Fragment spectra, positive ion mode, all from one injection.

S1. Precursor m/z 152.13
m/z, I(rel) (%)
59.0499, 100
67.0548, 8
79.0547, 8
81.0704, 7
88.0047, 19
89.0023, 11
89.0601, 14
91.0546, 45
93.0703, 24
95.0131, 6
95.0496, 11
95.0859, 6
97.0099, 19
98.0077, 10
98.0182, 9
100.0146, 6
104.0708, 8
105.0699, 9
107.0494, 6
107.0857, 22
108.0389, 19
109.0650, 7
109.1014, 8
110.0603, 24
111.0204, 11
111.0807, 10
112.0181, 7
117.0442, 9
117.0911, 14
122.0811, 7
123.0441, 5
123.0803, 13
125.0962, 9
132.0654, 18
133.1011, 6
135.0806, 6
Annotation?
By mass alone: 122.0811 C4H12NO3+, 109.1014 C8H13+, 107.0857 C8H11+, 95.0859 C7H11+, 93.0703 C7H9+, 81.0704 C6H9+, 79.0547 C6H7+. Retention 604 s.

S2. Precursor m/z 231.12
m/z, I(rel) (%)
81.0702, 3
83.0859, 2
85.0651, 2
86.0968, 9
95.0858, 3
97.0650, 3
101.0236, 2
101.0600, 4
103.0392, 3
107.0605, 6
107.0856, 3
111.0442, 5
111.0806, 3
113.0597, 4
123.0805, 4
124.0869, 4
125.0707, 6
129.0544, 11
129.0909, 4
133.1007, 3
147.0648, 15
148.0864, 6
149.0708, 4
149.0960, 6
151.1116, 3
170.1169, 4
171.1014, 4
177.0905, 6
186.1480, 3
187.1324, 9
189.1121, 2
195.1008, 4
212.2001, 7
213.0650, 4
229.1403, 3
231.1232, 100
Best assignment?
By mass alone: 124.0869 C6H10N3+, 107.0856 C8H11+, 107.0605 C6H7N2+, 95.0858 C7H11+, 86.0968 C5H12N+, 81.0702 C6H9+. Retention 606 s.

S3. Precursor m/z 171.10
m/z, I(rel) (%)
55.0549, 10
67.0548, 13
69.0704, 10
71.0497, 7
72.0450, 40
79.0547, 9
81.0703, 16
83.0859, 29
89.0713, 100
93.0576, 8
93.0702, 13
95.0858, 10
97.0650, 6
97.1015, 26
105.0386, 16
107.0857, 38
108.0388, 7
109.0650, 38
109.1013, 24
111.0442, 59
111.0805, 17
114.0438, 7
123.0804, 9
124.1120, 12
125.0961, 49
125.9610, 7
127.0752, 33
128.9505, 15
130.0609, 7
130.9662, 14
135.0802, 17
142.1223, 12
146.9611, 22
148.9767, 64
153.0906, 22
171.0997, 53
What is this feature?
By mass alone: 125.0961 C8H13O+, 123.0804 C8H11O+, 111.0805 C7H11O+, 111.0442 C6H7O2+, 109.1013 C8H13+, 109.0650 C7H9O+, 107.0857 C8H11+, 97.1015 C7H13+, 97.0650 C6H9O+, 95.0858 C7H11+, 93.0702 C7H9+, 83.0859 C6H11+, 81.0703 C6H9+. Retention 610 s.

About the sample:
Organism or sample type: Nostoc punctiforme
Mass spectrometer: Q Exactive
Study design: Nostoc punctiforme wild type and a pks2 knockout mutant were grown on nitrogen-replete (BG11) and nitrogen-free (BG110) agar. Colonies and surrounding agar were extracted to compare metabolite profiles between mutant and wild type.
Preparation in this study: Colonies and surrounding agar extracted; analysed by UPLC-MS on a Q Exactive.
This injection: genotype: pks2 knockout; medium: BG110 agar (no nitrogen); extract: colony and surrounding agar; strain: ATCC 29133 (PCC 73102)
Dataset: Nostoc punctiforme ATCC 29133
